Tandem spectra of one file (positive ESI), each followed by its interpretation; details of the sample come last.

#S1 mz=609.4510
strong (>30%): 333.242 [C21H33O3+] 609.450 [C39H61O5+ precursor]
medium (5-30%): 81.070 [C6H9+] 95.086 [C7H11+] 105.070 [C8H9+] 119.085 [C9H11+] 121.101 [C9H13+] 133.101 [C10H13+] 159.117 [C12H15+] 161.133 [C12H17+] 173.132 175.148 [C13H19+] 241.195 [C18H25+] 259.205 [C18H27O+]
Call: Best ion formula, uncertain: C39H61O5+. RT 17.2 min.

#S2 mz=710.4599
strong (>30%): 525.450 [C32H61O5+] 526.452 710.459 [C35H69NO11P+ precursor]
medium (5-30%): 83.086 [C6H11+] 95.086 [C7H11+] 97.101 [C7H13+] 109.101 [C8H13+] 149.132 [C11H17+] 167.143 [C11H19O+] 184.073 241.180 [C14H25O3+] 267.270 [C18H35O+] 272.186 [C14H26NO4+] 341.304 [C21H41O3+]
Call: A weak lead: PS 29:0;O, C35H68NO11P, [M+H]+. (p = 0.59). RT 16.0 min.

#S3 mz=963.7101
strong (>30%): 104.107 [C5H14NO+] 482.360 [C24H53NO6P+] 963.710 [C48H105N2O12P2+ precursor]
medium (5-30%): 184.074 483.364
weak (<5%): 86.097 105.110 125.000 484.367
Call: Best ion formula, uncertain: C48H105N2O12P2+. Likely class: Glycerophospholipids. (p = 0.89). RT 13.0 min.

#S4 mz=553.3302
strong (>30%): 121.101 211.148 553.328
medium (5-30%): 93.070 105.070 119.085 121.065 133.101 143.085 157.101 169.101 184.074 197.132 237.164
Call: Candidate ion formulas, none certain: C37H45O4+ 0.85. If C37H45O4+: peaks explained: 237.164 C18H21+, 211.148 C16H19+, 197.132 C15H17+, 169.101 C13H13+, 157.101 C12H13+, 143.085 C11H11+, 133.101 C10H13+, 121.101 C9H13+, 121.065 C8H9O+, 119.085 C9H11+, 105.070 C8H9+, 93.070 C7H9+. RT 15.3 min.

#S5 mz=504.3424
strong (>30%): 104.107 [C5H14NO+] 445.268 [C21H43NaO6P+ loss of C3H9N] 504.341 [C24H52NNaO6P+ precursor]
medium (5-30%): 81.070 [C6H9+] 86.097 [C5H12N+] 91.054 [C7H7+] 105.110 146.982 [C2H5NaO4P+] 361.274 362.277 363.287 446.272
weak (<5%): 93.070 [C7H9+] 105.070 [C8H9+]
Call: A weak lead: LPC O-16:0, C24H52NO6P, [M+Na]+. (p = 0.58). RT 12.9 min.

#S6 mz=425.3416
strong (>30%): 85.029 [C4H5O2+]
medium (5-30%): 144.102 407.331 [C29H43O+ loss of H2O] 425.340 [C29H45O2+ precursor]
weak (<5%): 157.101 [C12H13+]
Call: Best ion formula, uncertain: C29H45O2+. (p = 0.64). RT 15.8 min.
Ranked candidates for C29H44O2 [M+H]+: CC1CCC2C(C1)OC1(CCC3C4CC=C5CC(O)CCC5(C)C4CC34CC41C)C2C 0.08; CC(C)=CCCC(C)C1CCC2C3C(=O)C=C4C(C)(CCC(O)C45CC5)C3CCC12C 0.04; not listed 0.88

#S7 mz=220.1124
strong (>30%): 220.112 [C16H14N+ precursor]
medium (5-30%): 92.050 [C6H6N+] 115.054 [C9H7+] 128.062 [C10H8+•] 142.066 [C10H8N+ loss of C6H6] 143.073 [C10H9N+•]
Call: Likely N-phenyl-2H-naphthalen-1-imine, C1=Cc2ccccc2C(=Nc2ccccc2)C1 (C16H13N, [M+H]+). (p = 0.72). RT 12.9 min.
Ranked candidates for C16H13N [M+H]+: N-phenyl-2H-naphthalen-1-imine, C1=Cc2ccccc2C(=Nc2ccccc2)C1 0.72; N-phenyl-1H-naphthalen-2-imine, C1=Cc2ccccc2CC1=Nc1ccccc1 0.06; not listed 0.22

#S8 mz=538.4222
strong (>30%): 104.107 [C5H14NO+] 184.073 538.421 [C28H61NO6P+ precursor]
medium (5-30%): 86.097 [C5H12N+] 125.000 [C2H6O4P+] 166.063 [C5H13NO3P+]
weak (<5%): 105.111 185.076
Call: C28H61NO6P+; most likely C28H60NO6P as [M+H]+. No structure assigned. Likely class: Glycerophospholipids. (p = 0.87). RT 16.2 min.

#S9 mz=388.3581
strong (>30%): 105.070 [C8H9+] 388.358 [C26H46NO+ precursor]
medium (5-30%): 74.060 [C3H8NO+] 79.055 [C6H7+] 106.073 118.086 157.102 [C12H13+]
weak (<5%): 95.085 [C7H11+]
Call: Best ion formula, uncertain: C26H46NO+. (p = 0.79). RT 17.3 min.

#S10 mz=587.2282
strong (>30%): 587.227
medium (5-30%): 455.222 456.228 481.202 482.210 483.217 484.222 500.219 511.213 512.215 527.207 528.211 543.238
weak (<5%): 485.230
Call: Best ion formula, uncertain: C35H31N4O5+. This scan alone may not settle the call. RT 17.1 min.

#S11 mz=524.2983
strong (>30%): 126.032 [C2H9NO3P+] 252.064 [C8H15NO6P+] 262.253 [C18H32N+] 270.073 [C8H17NO7P+] 515.291
medium (5-30%): 104.107 [C5H14NO+] 109.005 [C2H6O3P+] 150.032 [C4H9NO3P+] 168.043 [C4H11NO4P+] 184.074 263.257 264.268 515.794 516.297
Call: A weak lead: PC 16:1;O, C24H46NO9P, [M+H]+. This spectrum alone may not be enough to confirm it. (p = 0.56). RT 15.7 min.

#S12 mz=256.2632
strong (>30%): 256.263 [C16H34NO+ precursor]
medium (5-30%): 88.076 [C4H10NO+] 102.092 [C5H12NO+]
Call: C16H34NO+; most likely C16H33NO as [M+H]+. No structure assigned. Likely class: Fatty Acyls. (p = 0.95). RT 15.5 min.
Ranked candidates for C16H33NO [M+H]+: Palmitamide, CCCCCCCCCCCCCCCC(N)=O 0.46; not listed 0.54

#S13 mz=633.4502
strong (>30%): 331.226 [C21H31O3+] 633.449 [C41H61O5+ precursor]
medium (5-30%): 81.070 [C6H9+] 93.070 [C7H9+] 95.086 [C7H11+] 105.070 [C8H9+] 107.086 [C8H11+] 119.085 [C9H11+] 121.101 [C9H13+] 133.102 [C10H13+] 145.101 [C11H13+] 159.116 [C12H15+] 161.132 [C12H17+] 359.258 [C23H35O3+]
Call: Best ion formula, uncertain: C41H61O5+. RT 17.3 min.

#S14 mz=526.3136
strong (>30%): 88.040 [C3H6NO2+] 341.305 [C21H41O3+]
medium (5-30%): 85.102 [C6H13+] 95.086 [C7H11+] 98.984 [H4O4P+] 106.050 [C3H8NO3+] 155.011 [C3H8O5P+] 173.021 [C3H10O6P+] 184.074 342.309 354.301 [C21H40NO3+] 421.271 [C21H42O6P+] 508.302 [C24H47NO8P+ loss of H2O] 526.313 [C24H49NO9P+ precursor]
Call: A weak lead: LPS 18:0, C24H48NO9P, [M+H]+. (p = 0.67). RT 13.7 min.

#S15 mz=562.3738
strong (>30%): 104.107 [C5H14NO+] 562.373 [C32H52NO7+ precursor]
medium (5-30%): 105.111 132.102 [C6H14NO2+]
weak (<5%): 73.029 86.097 [C5H12N+] 133.105
Call: [M+H]+ of C32H51NO7; a weak lead is LDGCC 22:6, CCC=CCC=CCC=CCC=CCC=CCC=CCCC(=O)OCC(O)COC(OCC[N+](C)(C)C)C(=O)[O-] or something close to it. (p = 0.66). RT 13.2 min.
Ranked candidates for C32H51NO7 [M+H]+: LDGCC 22:6, CCC=CCC=CCC=CCC=CCC=CCC=CCCC(=O)OCC(O)COC(OCC[N+](C)(C)C)C(=O)[O-] 0.66; CCC=CCC=CCC=CCC=CCC=CCC=CCCC(=O)OC(CO)COC(OCC[N+](C)(C)C)C(=O)[O-] (in silico) 0.03; not listed 0.31

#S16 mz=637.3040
strong (>30%): 337.024 [C11H15O8P2+] 393.087 [C15H23O8P2+] 637.304 [C33H51O8P2+ precursor]
medium (5-30%): 147.117 [C11H15+] 184.074 239.047 [C11H12O4P+] 338.028 394.091 469.118 [C21H27O8P2+] 525.181 [C25H35O8P2+] 581.244 [C29H43O8P2+ loss of C4H8] 582.248
weak (<5%): 148.120
Call: Best ion formula, uncertain: C33H51O8P2+. (p = 0.58). RT 16.5 min.
Ranked candidates for C33H50O8P2 [M+H]+: CC(C)(C)c1ccc(OP2(=O)OCC3(CO2)COP(=O)(Oc2ccc(C(C)(C)C)cc2C(C)(C)C)OC3)c(C(C)(C)C)c1 0.47; not listed 0.53

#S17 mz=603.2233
strong (>30%): 603.222 [C35H31N4O6+ precursor]
medium (5-30%): 498.206 499.211 500.218 527.209 [C33H27N4O3+ loss of C2H4O3] 528.212
weak (<5%): 497.198
Call: Best ion formula, uncertain: C35H31N4O6+. (p = 0.57). RT 16.2 min.
Ranked candidates for C35H30N4O6 [M+H]+: C=CC1=C(C)C2=NC1=CC1=C(C)C3=C(O)C(O)(C(=O)OC)C(=C4N=C(C=c5[nH]c(c(C=C)c5C)=C2)C(C)=C4C=CC(=O)O)C3=N1 0.46; not listed 0.54

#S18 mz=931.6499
strong (>30%): 294.315 [C20H40N+] 466.328 [C23H49NO6P+]
medium (5-30%): 155.011 [C3H8O5P+] 295.320 312.326 [C20H42NO+] 448.318 [C23H47NO5P+] 467.332 931.647 [C46H97N2O12P2+ precursor]
weak (<5%): 142.026 198.053 313.329 392.293 449.323 468.337
Call: Best ion formula, uncertain: C46H97N2O12P2+. (p = 0.80). RT 14.5 min.

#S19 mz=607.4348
strong (>30%): 333.243 [C21H33O3+] 607.434 [C39H59O5+ precursor]
medium (5-30%): 91.054 [C7H7+] 93.070 [C7H9+] 95.086 [C7H11+] 105.070 [C8H9+] 117.070 [C9H9+] 119.085 [C9H11+] 121.101 [C9H13+] 131.086 [C10H11+] 133.101 [C10H13+] 161.132 [C12H17+] 173.133 [C13H17+] 331.229 [C21H31O3+]
Call: Best ion formula, uncertain: C39H59O5+. RT 16.8 min.

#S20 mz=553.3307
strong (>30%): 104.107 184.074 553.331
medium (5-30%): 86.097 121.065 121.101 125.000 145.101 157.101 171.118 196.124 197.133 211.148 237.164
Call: Fragments with one fitting formula: 171.118 C13H15+, 157.101 C12H13+, 145.101 C11H13+, 121.101 C9H13+, 121.065 C8H9O+, 104.107 C5H14NO+, 86.097 C5H12N+. RT 15.9 min.

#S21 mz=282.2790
strong (>30%): 282.279 [C18H36NO+ precursor]
medium (5-30%): 69.070 [C5H9+] 81.070 [C6H9+] 83.086 [C6H11+] 93.070 [C7H9+] 95.086 [C7H11+] 97.101 [C7H13+] 100.076 [C5H10NO+] 107.086 [C8H11+] 111.080 [C7H11O+] 114.091 [C6H12NO+] 121.102 [C9H13+] 247.242 [C18H31+ loss of H2O + NH3] 265.252 [C18H33O+ loss of NH3]
Call: A weak lead: FA 18:1 amide, C18H35NO, [M+H]+. (p = 0.51). RT 15.8 min.

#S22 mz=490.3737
strong (>30%): 104.107 [C5H14NO+] 490.373 [C26H52NO7+ precursor]
medium (5-30%): 105.111 132.102 [C6H14NO2+]
weak (<5%): 73.029 86.097 [C5H12N+] 133.105
Call: [M+H]+ of C26H51NO7; probably LDGCC 16:0, CCCCCCCCCCCCCCCC(=O)OCC(O)COC(OCC[N+](C)(C)C)C(=O)[O-] or a near isomer. (p = 0.84). RT 13.8 min.
Ranked candidates for C26H51NO7 [M+H]+: LDGCC 16:0, CCCCCCCCCCCCCCCC(=O)OCC(O)COC(OCC[N+](C)(C)C)C(=O)[O-] 0.84; not listed 0.16

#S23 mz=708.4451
strong (>30%): 184.074 523.436 [C32H59O5+]
medium (5-30%): 81.071 [C6H9+] 95.086 [C7H11+] 137.133 [C10H17+] 165.127 [C11H17O+] 185.078 257.174 [C14H25O4+] 341.306 [C21H41O3+] 524.441 525.451 [C32H61O5+] 690.433 [C35H65NO10P+ loss of H2O] 708.444 [C35H67NO11P+ precursor]
weak (<5%): 270.170 [C14H24NO4+]
Call: A weak lead: PS 29:1;O, C35H66NO11P, [M+H]+. (p = 0.86). RT 16.6 min.

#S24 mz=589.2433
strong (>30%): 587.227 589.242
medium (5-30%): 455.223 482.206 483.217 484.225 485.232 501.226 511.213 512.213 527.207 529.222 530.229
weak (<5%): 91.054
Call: Best ion formula, uncertain: C35H33N4O5+. RT 16.8 min.

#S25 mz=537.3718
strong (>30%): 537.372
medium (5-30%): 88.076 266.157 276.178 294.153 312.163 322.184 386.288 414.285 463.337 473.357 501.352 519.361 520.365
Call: Candidate ion formulas, none certain: C30H53N2O4S+ 0.83. The first would be C30H52N2O4S as [M+H]+. If C30H53N2O4S+: assigned ions: 519.361 C30H51N2O3S+, 501.352 C30H49N2O2S+, 473.357 C29H49N2OS+, 463.337 C27H47N2O2S+, 386.288 C25H40NS+, 322.184 C18H28NO2S+, 312.163 C16H26NO3S+, 294.153 C16H24NO2S+, 276.178 C17H26NS+, 266.157 C15H24NOS+, 88.076 C4H10NO+. Neutral losses: H2O to 519.361, 2 H2O to 501.352, CH2O2 + H2O to 473.357. RT 14.1 min.

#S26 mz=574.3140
strong (>30%): 88.040 [C3H6NO2+] 98.985 [H4O4P+] 106.050 [C3H8NO3+] 389.305 [C25H41O3+] 574.313 [C28H49NO9P+ precursor]
medium (5-30%): 81.070 [C6H9+] 91.055 [C7H7+] 93.070 [C7H9+] 95.086 [C7H11+] 105.070 [C8H9+] 107.086 [C8H11+] 173.022 [C3H10O6P+] 184.074 390.308
Call: A weak lead: LPS 22:4, C28H48NO9P, [M+H]+. (p = 0.66). RT 12.9 min.

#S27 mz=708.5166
strong (>30%): 184.073
medium (5-30%): 185.077 523.435 [C32H59O5+] 708.516 [C37H75NO9P+ precursor]
weak (<5%): 81.070 86.096 [C5H12N+] 95.086 [C7H11+] 104.107 125.000 147.116 257.177 270.169 524.439 690.431
Call: Best ion formula, uncertain: C37H75NO9P+. Likely class: Glycerophospholipids. (p = 0.77). RT 16.9 min.
Ranked candidates for C37H75NO9P [M]+: CCCCCCCCCCCCCCCC(=O)OCC(COP(=O)(O)OCC[N+](C)(C)C)OC(=O)CCCCCCCCCCCOC 0.09; not listed 0.91

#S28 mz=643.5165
strong (>30%): 262.253 [C18H32N+] 280.263 [C18H34NO+] 500.482 [C34H62NO+] 518.492 [C34H64NO2+] 519.495
medium (5-30%): 79.054 [C6H7+] 81.070 [C6H9+] 83.085 [C6H11+] 95.086 [C7H11+] 97.101 [C7H13+] 263.256 501.487 625.505 643.515 [C36H72N2O5P+ precursor]
Call: C36H72N2O5P+; most likely C36H71N2O5P as [M+H]+. No structure assigned. (p = 0.70). RT 16.5 min.
Ranked candidates for C36H71N2O5P [M+H]+: CCCCCCCCCC=CCCC=CC(O)C(COP(=O)(O)CCN)NC(=O)CCCCCCCCCCCCCCC 0.57; not listed 0.43

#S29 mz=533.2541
strong (>30%): 515.244 [C33H31N4O2+ loss of H2O] 533.253 [C33H33N4O3+ precursor]
medium (5-30%): 435.254 [C29H31N4+ loss of C4H2O3] 447.219 [C29H27N4O+ loss of C4H6O2] 500.220 [C32H28N4O2+•] 501.226 505.260 [C32H33N4O2+ loss of CO] 507.276 516.247
weak (<5%): 434.247 461.234 [C30H29N4O+ loss of C3H4O2] 471.254 [C32H31N4+ loss of CH2O3] 487.249 [C32H31N4O+ loss of CH2O2] 506.232
Call: C33H33N4O3+; most likely C33H32N4O3 as [M+H]+. No structure assigned. Likely class: Tetrapyrroles and derivatives. This scan alone may not settle the call. (p = 0.75). RT 17.0 min.

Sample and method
Source: Orbicella faveolata
Mass spectrometer: impact II
Preparation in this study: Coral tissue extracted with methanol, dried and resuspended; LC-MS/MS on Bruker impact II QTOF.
Setting: Sand
Time: Winter
Health: healthy (SCTLD absent)
Material: coral tissue extract
Study: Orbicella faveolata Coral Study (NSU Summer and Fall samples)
